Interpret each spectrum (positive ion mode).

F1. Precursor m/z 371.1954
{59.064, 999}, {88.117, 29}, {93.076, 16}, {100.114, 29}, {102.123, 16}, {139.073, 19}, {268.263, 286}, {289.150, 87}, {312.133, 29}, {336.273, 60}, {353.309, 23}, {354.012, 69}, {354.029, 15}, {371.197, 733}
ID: Tentative composition C21H27N2O4+. This ion alone may not settle the call. Some main peaks are unassigned, so the spectrum may be mixed. Retention time: 1.0 min.

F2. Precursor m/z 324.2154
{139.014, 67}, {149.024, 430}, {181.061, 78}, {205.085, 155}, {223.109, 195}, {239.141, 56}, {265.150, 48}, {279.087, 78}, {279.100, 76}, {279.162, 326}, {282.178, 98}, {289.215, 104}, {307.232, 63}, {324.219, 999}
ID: Formula: undetermined. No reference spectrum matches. Retention time: 1.1 min.

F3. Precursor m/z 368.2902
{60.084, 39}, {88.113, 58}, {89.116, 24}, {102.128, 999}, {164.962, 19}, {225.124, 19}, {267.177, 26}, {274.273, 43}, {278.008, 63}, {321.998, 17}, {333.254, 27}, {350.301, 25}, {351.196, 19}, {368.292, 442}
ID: By mass alone: 102.128 C6H16N+. Candidate ion formulas, none certain: C20H38N3O3+ (score 0.29, explains 43%). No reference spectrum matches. Retention time: 1.1 min.

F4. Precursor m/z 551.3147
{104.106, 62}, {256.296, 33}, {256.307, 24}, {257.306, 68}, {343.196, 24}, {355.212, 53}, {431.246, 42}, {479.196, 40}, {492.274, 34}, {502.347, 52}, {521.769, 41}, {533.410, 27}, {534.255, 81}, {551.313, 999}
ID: By mass alone: 104.106 C5H14NO+. Possible markers: 104.106 (choline). Formula: undetermined. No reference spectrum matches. Retention time: 1.3 min.

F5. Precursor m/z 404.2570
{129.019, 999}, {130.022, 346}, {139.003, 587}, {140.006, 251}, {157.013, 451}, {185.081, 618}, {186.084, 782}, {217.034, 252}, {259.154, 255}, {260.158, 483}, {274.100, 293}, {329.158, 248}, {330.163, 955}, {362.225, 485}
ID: By mass alone: 129.019 C5H5O4+. Formula: undetermined. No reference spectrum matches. Retention time: 1.4 min.

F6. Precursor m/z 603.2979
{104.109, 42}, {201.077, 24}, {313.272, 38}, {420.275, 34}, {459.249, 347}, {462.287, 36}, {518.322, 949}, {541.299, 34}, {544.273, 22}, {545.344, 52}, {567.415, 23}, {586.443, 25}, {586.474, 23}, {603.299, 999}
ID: Candidate ion formulas, none certain: C32H42F3N4O2S+ (score 0.09, explains 77%). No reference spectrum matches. Retention time: 1.5 min.

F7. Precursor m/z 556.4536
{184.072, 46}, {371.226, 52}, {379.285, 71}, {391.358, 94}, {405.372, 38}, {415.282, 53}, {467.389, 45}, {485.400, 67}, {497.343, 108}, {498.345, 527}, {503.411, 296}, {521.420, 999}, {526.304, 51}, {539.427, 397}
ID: Tentative composition C32H62NO6+. (p = 0.59). Retention time: 1.6 min.
Fragment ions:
m/z 391.358 C26H47O2+
m/z 467.389 C32H51O2+ loss of H11NO4
m/z 485.400 C32H53O3+ loss of H9NO3
m/z 503.411 C32H55O4+ loss of 2 H2O + NH3
m/z 521.420 C32H57O5+ loss of H2O + NH3
Ranked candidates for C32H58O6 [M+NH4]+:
13,20-dioxodotriacontanedioic acid, O=C(O)CCCCCCCCCCCC(=O)CCCCCCC(=O)CCCCCCCCCCCC(=O)O (0.34)
something else (0.66)

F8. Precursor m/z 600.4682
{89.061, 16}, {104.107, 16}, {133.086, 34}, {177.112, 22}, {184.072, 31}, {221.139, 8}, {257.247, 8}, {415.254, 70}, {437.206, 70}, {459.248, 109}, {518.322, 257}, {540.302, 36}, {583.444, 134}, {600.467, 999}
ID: Ion formula C30H66NO10+; adduct and structure open. Retention time: 1.7 min.

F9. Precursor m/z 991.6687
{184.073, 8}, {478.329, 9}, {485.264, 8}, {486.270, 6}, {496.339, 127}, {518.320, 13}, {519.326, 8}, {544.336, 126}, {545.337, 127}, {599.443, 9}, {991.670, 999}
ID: Tentative composition C48H101N2O14P2+. This ion alone may not settle the call. Retention time: 1.7 min.

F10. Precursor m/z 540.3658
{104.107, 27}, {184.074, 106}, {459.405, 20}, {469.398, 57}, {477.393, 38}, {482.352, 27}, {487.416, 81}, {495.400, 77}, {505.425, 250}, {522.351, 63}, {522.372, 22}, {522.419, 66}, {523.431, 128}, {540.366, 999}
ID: Tentative composition C26H55NO8P+. Retention time: 1.7 min.

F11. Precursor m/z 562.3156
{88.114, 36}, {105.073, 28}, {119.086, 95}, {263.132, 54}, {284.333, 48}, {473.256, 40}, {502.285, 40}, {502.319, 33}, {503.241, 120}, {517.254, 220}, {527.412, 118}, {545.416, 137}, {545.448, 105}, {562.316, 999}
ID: Mass differences fit C3H9N to 503.241. By mass alone: 119.086 C9H11+. Formula: undetermined. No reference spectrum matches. Retention time: 1.9 min.

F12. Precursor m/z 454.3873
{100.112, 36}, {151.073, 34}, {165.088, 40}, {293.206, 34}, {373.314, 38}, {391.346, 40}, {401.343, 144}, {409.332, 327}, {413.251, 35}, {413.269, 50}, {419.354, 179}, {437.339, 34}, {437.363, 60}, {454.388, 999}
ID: Mass differences fit NH3 to 437.363, C2H7N to 409.332. Candidate ion formulas, none certain: C27H52NO4+ (score 0.69, explains 45%). Under C27H52NO4+: peaks explained: 437.363 C27H49O4+, 419.354 C27H47O3+, 409.332 C25H45O4+, 401.343 C27H45O2+, 100.112 C6H14N+. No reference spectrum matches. Retention time: 1.9 min.

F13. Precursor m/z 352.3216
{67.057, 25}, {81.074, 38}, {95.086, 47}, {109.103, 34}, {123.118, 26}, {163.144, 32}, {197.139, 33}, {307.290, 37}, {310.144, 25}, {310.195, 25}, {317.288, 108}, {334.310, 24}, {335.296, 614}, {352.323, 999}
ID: Mass differences fit NH3 to 335.296. Candidate ion formulas, none certain: C22H42NO2+ (score 0.92, explains 36%). Top candidate: [M+H]+ of C22H41NO2. Under C22H42NO2+: assigned ions: 335.296 C22H39O2+, 123.118 C9H15+, 95.086 C7H11+. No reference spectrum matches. Retention time: 2.0 min.

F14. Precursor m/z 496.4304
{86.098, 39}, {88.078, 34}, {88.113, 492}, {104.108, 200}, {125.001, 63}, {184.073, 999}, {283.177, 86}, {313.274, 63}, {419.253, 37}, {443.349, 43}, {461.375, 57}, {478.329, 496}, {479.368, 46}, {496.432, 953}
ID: By mass alone: 104.108 C5H14NO+, 88.113 C5H14N+. Possible markers: 104.108 (choline). Formula: undetermined. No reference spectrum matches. Retention time: 2.0 min.

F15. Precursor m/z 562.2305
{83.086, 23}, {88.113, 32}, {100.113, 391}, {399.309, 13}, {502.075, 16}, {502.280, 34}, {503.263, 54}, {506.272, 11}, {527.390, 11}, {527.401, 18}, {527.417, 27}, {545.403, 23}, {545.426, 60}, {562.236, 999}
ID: By mass alone: 100.113 C6H14N+, 88.113 C5H14N+, 83.086 C6H11+. Formula: undetermined. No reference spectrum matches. Retention time: 2.0 min.

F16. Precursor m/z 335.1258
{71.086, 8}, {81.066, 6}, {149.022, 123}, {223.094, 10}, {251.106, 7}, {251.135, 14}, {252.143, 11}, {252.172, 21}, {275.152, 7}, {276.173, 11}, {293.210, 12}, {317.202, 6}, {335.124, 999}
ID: [M+Na]+ of C19H20O4; probably Benzyl butyl phthalate, CCCCOC(=O)c1ccccc1C(=O)OCc1ccccc1 or a near isomer. Class: Benzene and substituted derivatives. This ion alone may not settle the call. (p = 0.83). Retention time: 2.2 min.
Fragment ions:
m/z 71.086 C5H11+
m/z 149.022 C6H6NaO3+
m/z 251.106 C15H16NaO2+ loss of C4H4O2
m/z 335.124 C19H20NaO4+ precursor

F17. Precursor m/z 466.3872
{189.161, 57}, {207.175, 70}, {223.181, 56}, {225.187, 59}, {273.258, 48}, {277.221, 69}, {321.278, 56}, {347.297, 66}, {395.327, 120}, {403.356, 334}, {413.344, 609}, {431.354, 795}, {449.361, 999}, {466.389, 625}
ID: Tentative composition C26H53NNaO4+. This ion alone may not settle the call. (p = 0.62). Retention time: 2.3 min.
Fragment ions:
m/z 207.175 C14H23O+
m/z 321.278 C19H38NaO2+
m/z 403.356 C25H48NaO2+ loss of CH5NO2
m/z 449.361 C26H50NaO4+ loss of NH3
m/z 466.389 C26H53NNaO4+ precursor

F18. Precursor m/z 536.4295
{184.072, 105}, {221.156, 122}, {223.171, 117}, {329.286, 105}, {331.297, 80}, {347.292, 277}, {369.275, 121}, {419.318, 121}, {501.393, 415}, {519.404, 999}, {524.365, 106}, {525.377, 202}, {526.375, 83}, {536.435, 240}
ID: Mass differences fit NH3 to 519.404, H2O + NH3 to 501.393. Formula: undetermined. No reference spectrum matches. Retention time: 2.3 min.

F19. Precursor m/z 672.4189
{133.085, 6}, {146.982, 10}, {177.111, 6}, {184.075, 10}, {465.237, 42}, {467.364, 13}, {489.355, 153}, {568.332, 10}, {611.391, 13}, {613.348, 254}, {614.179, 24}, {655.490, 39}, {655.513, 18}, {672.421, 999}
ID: Tentative composition C33H64NNaO9P+. (p = 0.65). Retention time: 2.3 min.
Fragment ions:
m/z 489.355 C28H50NaO5+
m/z 613.348 C30H55NaO9P+ loss of C3H9N
m/z 672.421 C33H64NNaO9P+ precursor

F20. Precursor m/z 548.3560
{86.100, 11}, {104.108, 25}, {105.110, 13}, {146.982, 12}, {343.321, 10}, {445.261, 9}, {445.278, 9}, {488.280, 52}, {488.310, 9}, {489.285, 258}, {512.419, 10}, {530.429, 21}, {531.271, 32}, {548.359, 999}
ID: Tentatively the lipid LPC 18:0 or its isomer PC O-18:0 (C26H54NO7P, [M+Na]+). The selected precursor is its M+2 isotope peak. (p = 0.55). Retention time: 2.5 min.

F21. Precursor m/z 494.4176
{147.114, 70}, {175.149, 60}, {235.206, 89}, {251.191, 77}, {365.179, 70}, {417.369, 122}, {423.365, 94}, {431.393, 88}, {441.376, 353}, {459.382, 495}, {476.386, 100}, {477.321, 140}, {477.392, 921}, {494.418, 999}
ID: Mass differences fit NH3 to 477.392, H2O + NH3 to 459.382. Candidate ion formulas, none certain: C30H56NO4+ (score 0.60, explains 54%). Under C30H56NO4+: peaks explained: 477.392 C30H53O4+, 459.382 C30H51O3+, 441.376 C30H49O2+, 423.365 C30H47O+, 235.206 C16H27O+, 175.149 C13H19+. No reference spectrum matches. Retention time: 2.5 min.

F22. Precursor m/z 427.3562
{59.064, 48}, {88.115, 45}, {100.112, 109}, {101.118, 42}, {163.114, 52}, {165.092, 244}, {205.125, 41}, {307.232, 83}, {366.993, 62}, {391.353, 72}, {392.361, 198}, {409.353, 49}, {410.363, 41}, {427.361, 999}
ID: By mass alone: 100.112 C6H14N+. Formula: undetermined. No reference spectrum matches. Retention time: 2.6 min.

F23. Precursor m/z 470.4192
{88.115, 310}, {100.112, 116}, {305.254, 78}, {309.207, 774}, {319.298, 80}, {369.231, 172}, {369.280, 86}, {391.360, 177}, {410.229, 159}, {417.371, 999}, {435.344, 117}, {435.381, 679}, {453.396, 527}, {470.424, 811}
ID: Mass differences fit H2O + NH3 to 435.381. By mass alone: 100.112 C6H14N+. Formula: undetermined. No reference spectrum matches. Retention time: 2.6 min.

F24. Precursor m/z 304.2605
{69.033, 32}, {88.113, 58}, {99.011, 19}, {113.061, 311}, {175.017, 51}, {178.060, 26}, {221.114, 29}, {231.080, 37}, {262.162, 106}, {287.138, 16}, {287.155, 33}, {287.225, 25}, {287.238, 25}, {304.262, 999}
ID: Ion formula C18H35NNaO+; adduct and structure open. This ion alone may not settle the call. Retention time: 2.7 min.

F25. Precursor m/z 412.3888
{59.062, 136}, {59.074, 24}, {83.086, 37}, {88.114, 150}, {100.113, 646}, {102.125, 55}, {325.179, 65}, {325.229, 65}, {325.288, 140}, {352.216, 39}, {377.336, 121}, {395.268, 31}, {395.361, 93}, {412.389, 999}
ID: By mass alone: 100.113 C6H14N+, 83.086 C6H11+. Candidate ion formulas, none certain: C24H50N3O2+ (score 0.37, explains 23%). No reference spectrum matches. Retention time: 2.7 min.

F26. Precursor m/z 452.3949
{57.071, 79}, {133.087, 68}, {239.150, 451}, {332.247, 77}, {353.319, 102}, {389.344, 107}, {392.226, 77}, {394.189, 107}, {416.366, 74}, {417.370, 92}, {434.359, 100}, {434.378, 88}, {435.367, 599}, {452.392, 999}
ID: Ion C24H54NO6+, likely [M+NH4]+ of C24H50O6; structure open. This scan alone may not settle the call. (p = 0.88). Retention time: 2.7 min.
Fragment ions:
m/z 239.150 C10H23O6+
m/z 435.367 C24H51O6+ loss of NH3
m/z 452.392 C24H54NO6+ precursor
Ranked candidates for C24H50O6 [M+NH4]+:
CCCCCCCCCCCCCCOCCOCCOCCOCCOCCO (0.35)
CCCCCCCCCCCCC(C)OCCOCCOCCOCCOCCO (in silico) (0.04)
something else (0.61)

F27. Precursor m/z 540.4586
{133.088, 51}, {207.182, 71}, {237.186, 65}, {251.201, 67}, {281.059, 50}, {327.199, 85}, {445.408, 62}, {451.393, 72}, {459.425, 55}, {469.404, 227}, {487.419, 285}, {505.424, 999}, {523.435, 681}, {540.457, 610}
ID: Mass differences fit NH3 to 523.435, H2O + NH3 to 505.424. Formula: undetermined. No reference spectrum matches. Retention time: 2.7 min.

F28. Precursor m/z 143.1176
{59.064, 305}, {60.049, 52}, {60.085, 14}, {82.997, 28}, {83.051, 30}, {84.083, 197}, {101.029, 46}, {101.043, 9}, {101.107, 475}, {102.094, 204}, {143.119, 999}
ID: Tentative composition C7H15N2O+. This ion alone may not settle the call. Retention time: 2.7 min.

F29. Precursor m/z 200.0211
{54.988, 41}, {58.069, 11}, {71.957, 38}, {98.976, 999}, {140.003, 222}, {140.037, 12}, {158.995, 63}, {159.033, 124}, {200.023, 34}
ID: Probably not a sample metabolite as such: calcium adduct ion, CaC6H10NO4+. (p = 0.80). Retention time: 2.7 min.

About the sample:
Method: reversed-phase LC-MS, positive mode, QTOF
Run type: pooled QC
Data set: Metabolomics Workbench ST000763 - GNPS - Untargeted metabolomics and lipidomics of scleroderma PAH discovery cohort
